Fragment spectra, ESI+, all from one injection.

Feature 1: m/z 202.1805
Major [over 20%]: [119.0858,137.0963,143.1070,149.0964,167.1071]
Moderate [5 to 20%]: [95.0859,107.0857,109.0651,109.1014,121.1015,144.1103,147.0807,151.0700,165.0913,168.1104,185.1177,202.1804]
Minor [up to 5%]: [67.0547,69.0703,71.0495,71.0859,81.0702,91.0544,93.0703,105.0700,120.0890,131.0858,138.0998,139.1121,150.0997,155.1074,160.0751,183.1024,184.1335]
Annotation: Tentatively Hexanoylcholine, CCCCCC(=O)OCC[N+](C)(C)C (C11H24NO2, [M]+). Retention 123 s.

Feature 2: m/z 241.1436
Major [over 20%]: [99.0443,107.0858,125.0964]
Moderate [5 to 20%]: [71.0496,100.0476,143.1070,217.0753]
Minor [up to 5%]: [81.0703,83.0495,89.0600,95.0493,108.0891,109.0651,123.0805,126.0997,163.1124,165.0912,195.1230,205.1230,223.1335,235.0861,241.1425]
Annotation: C13H21O4+; most likely C13H20O4 as [M+H]+. No structure assigned. Retention 123 s.
Chance of each structure for C13H20O4 [M+H]+: 6,6-dimethylundecane-2,5,7,10-tetrone, CC(=O)CCC(=O)C(C)(C)C(=O)CCC(C)=O (in silico), p=13%; tridecane-2,5,9,12-tetrone, CC(=O)CCC(=O)CCCC(=O)CCC(C)=O, p=8%; CC12CCC3(OO1)C(C)(C)CCC(=O)C3(C)O2, p=3%; something else, p=76%
Peaks: 241.1425 precursor; 143.1070 C8H15O2+ (loss of C5H6O2); 125.0964 C8H13O+ (loss of C5H8O3); 107.0858 C8H11+ (loss of C5H10O4); 99.0443 C5H7O2+ (loss of C8H14O2); 71.0496 C4H7O+ (loss of C9H14O3)

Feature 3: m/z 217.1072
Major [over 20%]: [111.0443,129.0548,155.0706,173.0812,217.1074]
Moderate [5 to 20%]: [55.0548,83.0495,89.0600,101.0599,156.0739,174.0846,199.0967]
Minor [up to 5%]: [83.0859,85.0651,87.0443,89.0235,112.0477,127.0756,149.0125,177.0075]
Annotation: Tentatively Lactone G (AA-DEG), O=C1CCCCC(=O)OCCOCCO1 (C10H16O5, [M+H]+). Retention 123 s.
Chance of each structure for C10H16O5 [M+H]+: Lactone G (AA-DEG), O=C1CCCCC(=O)OCCOCCO1, p=62%; something else, p=38%
Peaks: 217.1074 precursor; 199.0967 C10H15O4+ (loss of H2O); 173.0812 C8H13O4+ (loss of C2H4O); 155.0706 C8H11O3+ (loss of C2H6O2); 129.0548 C6H9O3+ (loss of C4H8O2); 127.0756 C7H11O2+ (loss of C3H6O3); 111.0443 C6H7O2+ (loss of C4H10O3); 101.0599 C5H9O2+ (loss of C5H8O3); 89.0600 C4H9O2+ (loss of C6H8O3); 83.0495 C5H7O+ (loss of C5H10O4); 55.0548 C4H7+ (loss of C6H10O5)

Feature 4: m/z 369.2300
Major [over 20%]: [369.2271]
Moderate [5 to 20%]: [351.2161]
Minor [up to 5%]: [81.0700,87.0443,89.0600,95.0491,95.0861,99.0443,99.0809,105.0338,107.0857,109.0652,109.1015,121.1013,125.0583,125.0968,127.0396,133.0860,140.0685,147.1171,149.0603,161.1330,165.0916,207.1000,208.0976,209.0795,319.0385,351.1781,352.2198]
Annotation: C20H33O6+; most likely C20H32O6 as [M+H]+. No structure assigned. A better scan would help confirm this. Retention 123 s.
Peaks: 369.2271 precursor; 351.2161 C20H31O5+ (loss of H2O); 165.0916 C10H13O2+; 161.1330 C12H17+; 149.0603 C9H9O2+; 147.1171 C11H15+; 133.0860 C6H13O3+; 127.0396 C6H7O3+; 125.0968 C8H13O+; 121.1013 C9H13+; 109.1015 C8H13+; 109.0652 C7H9O+; 107.0857 C8H11+; 105.0338 C7H5O+; 99.0809 C6H11O+; 99.0443 C5H7O2+; 95.0861 C7H11+; 95.0491 C6H7O+; 89.0600 C4H9O2+; 87.0443 C4H7O2+; 81.0700 C6H9+

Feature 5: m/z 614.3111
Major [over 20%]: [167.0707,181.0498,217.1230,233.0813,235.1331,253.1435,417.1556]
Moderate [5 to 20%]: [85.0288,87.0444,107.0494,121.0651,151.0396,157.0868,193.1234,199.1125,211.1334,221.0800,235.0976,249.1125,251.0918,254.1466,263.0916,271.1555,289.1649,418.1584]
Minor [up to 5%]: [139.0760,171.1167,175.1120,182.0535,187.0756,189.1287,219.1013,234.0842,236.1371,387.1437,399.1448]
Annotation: Fragments with one fitting formula: 157.0868 C8H13O3+, 87.0444 C4H7O2+, 85.0288 C4H5O2+. Ranked ion formulas (unconfirmed): C37H44NO7+ 0.21. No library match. Retention 124 s.

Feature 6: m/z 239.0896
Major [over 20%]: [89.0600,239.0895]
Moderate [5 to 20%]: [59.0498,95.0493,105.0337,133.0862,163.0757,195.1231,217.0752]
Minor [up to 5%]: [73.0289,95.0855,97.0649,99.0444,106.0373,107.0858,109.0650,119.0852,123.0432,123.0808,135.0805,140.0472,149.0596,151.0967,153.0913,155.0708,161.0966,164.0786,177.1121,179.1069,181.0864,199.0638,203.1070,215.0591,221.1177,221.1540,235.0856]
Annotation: Tentatively Lactone G (AA-DEG), O=C1CCCCC(=O)OCCOCCO1 (C10H16O5, [M+Na]+). Another ion of the same compound would help confirm this. Retention 124 s.
Peaks: 239.0895 precursor; 181.0864 C10H13O3+ (loss of H3NaO2); 163.0757 C10H11O2+ (loss of H5NaO3); 155.0708 C8H11O3+ (loss of C2H5NaO2); 153.0913 C9H13O2+ (loss of CH3NaO3); 151.0967 C6H15O4+ (loss of C4HNaO); 149.0596 C9H9O2+ (loss of CH7NaO3); 135.0805 C9H11O+ (loss of CH5NaO4); 133.0862 C6H13O3+ (loss of C4H3NaO2); 123.0808 C8H11O+ (loss of C2H5NaO4); 119.0852 C9H11+ (loss of CH5NaO5); 109.0650 C7H9O+ (loss of C3H7NaO4); 107.0858 C8H11+ (loss of C2H5NaO5); 105.0337 C7H5O+ (loss of C3H11NaO4); 99.0444 C5H7O2+ (loss of C5H9NaO3); 97.0649 C6H9O+ (loss of C4H7NaO4); 95.0855 C7H11+ (loss of C3H5NaO5); 95.0493 C6H7O+ (loss of C4H9NaO4); 89.0600 C4H9O2+ (loss of C6H7NaO3); 73.0289 C3H5O2+ (loss of C7H11NaO3); 59.0498 C3H7O+ (loss of C7H9NaO4)

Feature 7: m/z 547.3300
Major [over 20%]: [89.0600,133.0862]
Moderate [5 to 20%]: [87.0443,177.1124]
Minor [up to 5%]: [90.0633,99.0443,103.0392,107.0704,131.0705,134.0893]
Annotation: Likely dodecaethylene glycol, OCCOCCOCCOCCOCCOCCOCCOCCOCCOCCOCCOCCO (C24H50O13, [M+H]+). Likely class: Organooxygen compounds. Retention 124 s.
Chance of each structure for C24H50O13 [M+H]+: dodecaethylene glycol, OCCOCCOCCOCCOCCOCCOCCOCCOCCOCCOCCOCCO, p=84%; something else, p=16%
Peaks: 177.1124 C8H17O4+ (*CCOCCOCCOCCO); 133.0862 C6H13O3+ (*CCOCCOCCO); 103.0392 C4H7O3+; 89.0600 C4H9O2+ (*CCOCCO); 87.0443 C4H7O2+

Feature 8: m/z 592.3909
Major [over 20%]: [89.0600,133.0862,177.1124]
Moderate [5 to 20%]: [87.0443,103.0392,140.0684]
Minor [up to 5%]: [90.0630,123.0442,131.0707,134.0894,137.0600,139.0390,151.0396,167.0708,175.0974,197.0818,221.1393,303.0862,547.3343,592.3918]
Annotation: C26H58NO13+; most likely C26H54O13 as [M+NH4]+. No structure assigned. Likely class: Organooxygen compounds. Retention 124 s.
Chance of each structure for C26H54O13 [M+NH4]+: CCOCCOCCOCCOCCOCCOCCOCCOCCOCCOCCOCCOCCO, p=43%; OCCOCCOCCOCCOCCOCCCCOCCOCCOCCOCCOCCOCCO, p=5%; something else, p=52%
Peaks: 592.3918 precursor; 547.3343 C24H51O13+ (loss of C2H7N); 177.1124 C8H17O4+; 151.0396 C8H7O3+; 133.0862 C6H13O3+; 103.0392 C4H7O3+; 89.0600 C4H9O2+; 87.0443 C4H7O2+

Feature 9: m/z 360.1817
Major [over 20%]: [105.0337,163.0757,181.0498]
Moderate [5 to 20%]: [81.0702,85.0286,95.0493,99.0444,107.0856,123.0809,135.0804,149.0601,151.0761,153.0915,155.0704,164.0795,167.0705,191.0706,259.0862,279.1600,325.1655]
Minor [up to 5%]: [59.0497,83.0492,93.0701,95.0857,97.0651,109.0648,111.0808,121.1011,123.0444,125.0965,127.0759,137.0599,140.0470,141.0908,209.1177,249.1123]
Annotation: C20H26NO5+; most likely C20H22O5 as [M+NH4]+. No structure assigned. Retention 124 s.
Chance of each structure for C20H22O5 [M+NH4]+: Di(propylene glycol) dibenzoate, CC(COCC(C)OC(=O)c1ccccc1)OC(=O)c1ccccc1, p=9%; 2-(2-benzoyloxypropoxy)propyl benzoate, CC(COC(=O)c1ccccc1)OCC(C)OC(=O)c1ccccc1, p=4%; 3-(3-benzoyloxypropoxy)propyl benzoate, O=C(OCCCOCCCOC(=O)c1ccccc1)c1ccccc1, p=4%; something else, p=83%
Peaks: 279.1600 C16H23O4+ (loss of C4H3NO); 191.0706 C11H11O3+ (loss of C9H15NO2); 181.0498 C9H9O4+ (loss of C11H17NO); 167.0705 C9H11O3+ (loss of C11H15NO2); 163.0757 C10H11O2+ (loss of C10H15NO3); 155.0704 C8H11O3+; 153.0915 C9H13O2+; 151.0761 C9H11O2+; 149.0601 C9H9O2+; 135.0804 C9H11O+; 123.0809 C8H11O+; 107.0856 C8H11+; 105.0337 C7H5O+; 99.0444 C5H7O2+; 95.0493 C6H7O+; 85.0286 C4H5O2+; 81.0702 C6H9+

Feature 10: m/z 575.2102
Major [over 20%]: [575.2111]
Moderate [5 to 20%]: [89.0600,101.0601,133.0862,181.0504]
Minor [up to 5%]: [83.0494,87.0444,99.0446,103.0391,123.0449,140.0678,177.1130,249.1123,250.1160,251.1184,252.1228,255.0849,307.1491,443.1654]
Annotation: Tentatively Lyoniside, COc1cc(C2c3c(cc(OC)c(O)c3OC)CC(CO)C2COC2OCC(O)C(O)C2O)cc(OC)c1O or a related isomer (C27H36O12, [M+Na]+). Retention 125 s.
Chance of each structure for C27H36O12 [M+Na]+: Lyoniside, COc1cc(C2c3c(cc(OC)c(O)c3OC)CC(CO)C2COC2OCC(O)C(O)C2O)cc(OC)c1O, p=18%; something else, p=82%
Peaks: 575.2111 precursor; 307.1491 C24H19+; 255.0849 C10H16NaO6+; 249.1123 C14H17O4+; 181.0504 C9H9O4+; 177.1130 C8H17O4+; 133.0862 C6H13O3+; 123.0449 C7H7O2+; 103.0391 C4H7O3+; 101.0601 C5H9O2+; 99.0446 C5H7O2+; 89.0600 C4H9O2+; 87.0444 C4H7O2+; 83.0494 C5H7O+

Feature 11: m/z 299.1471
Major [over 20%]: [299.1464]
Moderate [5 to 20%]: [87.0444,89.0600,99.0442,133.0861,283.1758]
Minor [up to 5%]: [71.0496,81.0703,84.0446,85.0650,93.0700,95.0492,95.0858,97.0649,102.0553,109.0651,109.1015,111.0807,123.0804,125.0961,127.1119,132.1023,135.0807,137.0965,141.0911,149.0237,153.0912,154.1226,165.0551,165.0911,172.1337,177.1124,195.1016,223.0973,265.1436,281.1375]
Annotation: Losses from the precursor: H2O to 281.1375. Fragments with one fitting formula: 109.1015 C8H13+, 102.0553 C4H8NO2+, 95.0858 C7H11+, 93.0700 C7H9+, 89.0600 C4H9O2+, 87.0444 C4H7O2+, 84.0446 C4H6NO+, 81.0703 C6H9+, 71.0496 C4H7O+. Commonly read as 89.0600 (polyethylene glycol unit), 84.0446 (glutamate or glutamine fragment), though other structures fit. No confident formula. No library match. Retention 125 s.

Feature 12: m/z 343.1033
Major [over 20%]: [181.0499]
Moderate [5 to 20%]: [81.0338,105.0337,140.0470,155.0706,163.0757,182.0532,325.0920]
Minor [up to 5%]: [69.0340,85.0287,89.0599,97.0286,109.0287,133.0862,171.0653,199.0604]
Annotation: Tentatively COc1cc(C(=O)OCC2OC(O)C(O)C(O)C2O)cc(OC)c1O or a related isomer (C15H20O10, [M+H-H2O]+). Likely class: Tannins. Retention 125 s.
Chance of each structure: COc1cc(C(=O)OCC2OC(O)C(O)C(O)C2O)cc(OC)c1O as [M+H-H2O]+, p=55%; Benzoic acid + 1O, 2MeO, O-Hex, COc1cc(C(=O)OC2OC(CO)C(O)C(O)C2O)cc(OC)c1O as [M+H-H2O]+, p=9%; COc1cc2cc(OC)c1OC1OC(COC2=O)C(O)C(O)C1O as [M+H]+, p=3%; something else, p=33%
Peaks: 325.0920 C15H17O8+ (loss of H2O); 199.0604 C9H11O5+ (loss of C6H8O4); 181.0499 C9H9O4+ (loss of C6H10O5); 163.0757 C10H11O2+ (loss of C5H8O7); 155.0706 C8H11O3+ (loss of C7H8O6); 109.0287 C6H5O2+; 105.0337 C7H5O+; 89.0599 C4H9O2+; 85.0287 C4H5O2+; 81.0338 C5H5O+

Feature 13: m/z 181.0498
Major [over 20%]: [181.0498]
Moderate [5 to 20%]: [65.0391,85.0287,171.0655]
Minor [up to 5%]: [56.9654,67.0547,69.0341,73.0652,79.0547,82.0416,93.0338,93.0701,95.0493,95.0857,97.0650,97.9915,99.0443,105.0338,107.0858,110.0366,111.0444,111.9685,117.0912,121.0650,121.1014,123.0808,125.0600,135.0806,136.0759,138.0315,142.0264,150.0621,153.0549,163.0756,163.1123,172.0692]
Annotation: Composition C9H9O4+; not identified further. May be an in-source fragment. Retention 126 s.
Peaks: 181.0498 precursor; 153.0549 C8H9O3+ (loss of CO); 142.0264 C6H6O4+•; 125.0600 C7H9O2+ (loss of C2O2); 111.0444 C6H7O2+ (loss of C3H2O2); 110.0366 C6H6O2+•; 105.0338 C7H5O+ (loss of C2H4O3); 99.0443 C5H7O2+ (loss of C4H2O2); 97.0650 C6H9O+ (loss of C3O3); 95.0493 C6H7O+ (loss of C3H2O3); 93.0701 C7H9+ (loss of C2O4); 93.0338 C6H5O+ (loss of C3H4O3); 85.0287 C4H5O2+ (loss of C5H4O2); 79.0547 C6H7+ (loss of C3H2O4); 69.0341 C4H5O+ (loss of C5H4O3); 67.0547 C5H7+ (loss of C4H2O4); 65.0391 C5H5+ (loss of C4H4O4)

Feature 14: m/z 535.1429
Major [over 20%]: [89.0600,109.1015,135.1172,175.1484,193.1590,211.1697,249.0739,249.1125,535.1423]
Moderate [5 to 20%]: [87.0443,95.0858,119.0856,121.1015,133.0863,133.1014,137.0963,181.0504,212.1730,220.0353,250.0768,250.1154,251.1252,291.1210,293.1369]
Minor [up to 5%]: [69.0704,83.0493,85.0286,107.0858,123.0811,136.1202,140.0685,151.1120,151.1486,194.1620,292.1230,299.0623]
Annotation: C23H28NaO13+; most likely C23H28O13 as [M+Na]+. No structure assigned. Likely class: Tannins. A better scan would help confirm this. Retention 126 s.
Chance of each structure for C23H28O13 [M+Na]+: COc1cc(OC2OC(COC(=O)c3cc(OC)c(O)c(OC)c3)C(O)C(O)C2O)cc(OC)c1O (in silico), p=12%; COc1cc(C(=O)OCC2OC(Oc3c(OC)cc(O)cc3OC)C(O)C(O)C2O)cc(OC)c1O, p=3%; COc1cc(C(=O)OCC2OC(Oc3cc(O)c(OC)c(OC)c3)C(O)C(O)C2O)cc(OC)c1O, p=3%; something else, p=82%
Peaks: 535.1423 precursor; 299.0623 C9H15O11+; 293.1369 C14H22NaO5+; 291.1210 C14H20NaO5+; 251.1252 C12H20NaO4+; 249.1125 C14H17O4+; 249.0739 C11H14NaO5+; 211.1697 C13H23O2+; 193.1590 C13H21O+; 181.0504 C9H9O4+; 175.1484 C13H19+; 137.0963 C9H13O+; 135.1172 C10H15+; 133.1014 C10H13+; 133.0863 C6H13O3+; 121.1015 C9H13+; 119.0856 C9H11+; 109.1015 C8H13+; 95.0858 C7H11+; 89.0600 C4H9O2+; 87.0443 C4H7O2+; 83.0493 C5H7O+

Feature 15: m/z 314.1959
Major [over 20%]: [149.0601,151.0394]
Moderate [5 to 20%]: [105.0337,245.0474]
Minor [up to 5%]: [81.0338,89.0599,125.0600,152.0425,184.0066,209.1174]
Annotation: Best ion formula, uncertain: C16H28NO5+. Retention 127 s.
Chance of each structure for C16H24O5 [M+NH4]+: 2-[2-(2-propan-2-yloxyethoxy)ethoxy]ethyl benzoate, CC(C)OCCOCCOCCOC(=O)c1ccccc1, p=8%; 2-[2-(2-propoxyethoxy)ethoxy]ethyl benzoate, CCCOCCOCCOCCOC(=O)c1ccccc1 (in silico), p=3%; something else, p=89%
Peaks: 151.0394 C8H7O3+ (loss of C8H21NO2); 149.0601 C9H9O2+ (loss of C7H19NO3); 105.0337 C7H5O+

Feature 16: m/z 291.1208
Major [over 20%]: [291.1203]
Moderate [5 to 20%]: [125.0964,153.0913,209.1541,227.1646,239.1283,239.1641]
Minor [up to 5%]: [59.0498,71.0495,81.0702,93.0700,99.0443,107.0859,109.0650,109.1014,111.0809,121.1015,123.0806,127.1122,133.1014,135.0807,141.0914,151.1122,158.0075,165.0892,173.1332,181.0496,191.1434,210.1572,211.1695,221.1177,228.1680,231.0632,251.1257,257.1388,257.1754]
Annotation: C14H20NaO5+; most likely C14H20O5 as [M+Na]+. No structure assigned. Retention 127 s.
Peaks: 291.1203 precursor; 239.1283 C13H19O4+ (loss of CHNaO); 231.0632 C11H12NaO4+ (loss of C3H8O); 221.1177 C13H17O3+ (loss of CH3NaO2); 181.0496 C9H9O4+ (loss of C5H11NaO); 173.1332 C13H17+ (loss of CH3NaO5); 165.0892 C8H14NaO2+ (loss of C6H6O3); 153.0913 C9H13O2+ (loss of C5H7NaO3); 151.1122 C10H15O+ (loss of C4H5NaO4); 141.0914 C8H13O2+ (loss of C6H7NaO3); 135.0807 C9H11O+ (loss of C5H9NaO4); 133.1014 C10H13+ (loss of C4H7NaO5); 127.1122 C8H15O+ (loss of C6H5NaO4); 125.0964 C8H13O+ (loss of C6H7NaO4); 123.0806 C8H11O+ (loss of C6H9NaO4); 121.1015 C9H13+ (loss of C5H7NaO5); 111.0809 C7H11O+ (loss of C7H9NaO4); 109.1014 C8H13+ (loss of C6H7NaO5); 109.0650 C7H9O+ (loss of C7H11NaO4); 107.0859 C8H11+ (loss of C6H9NaO5); 99.0443 C5H7O2+ (loss of C9H13NaO3); 93.0700 C7H9+ (loss of C7H11NaO5); 81.0702 C6H9+; 71.0495 C4H7O+; 59.0498 C3H7O+

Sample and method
Species: Homo sapiens
Acquired on: Q Exactive
Study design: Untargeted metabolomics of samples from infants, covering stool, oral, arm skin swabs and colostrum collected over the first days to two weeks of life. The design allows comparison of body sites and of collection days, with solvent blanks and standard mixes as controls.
Sample: extract: ethanol-water (9:1); method: C18 reverse phase, positive ESI, Q Exactive; time: day 3; material: feces
Accession: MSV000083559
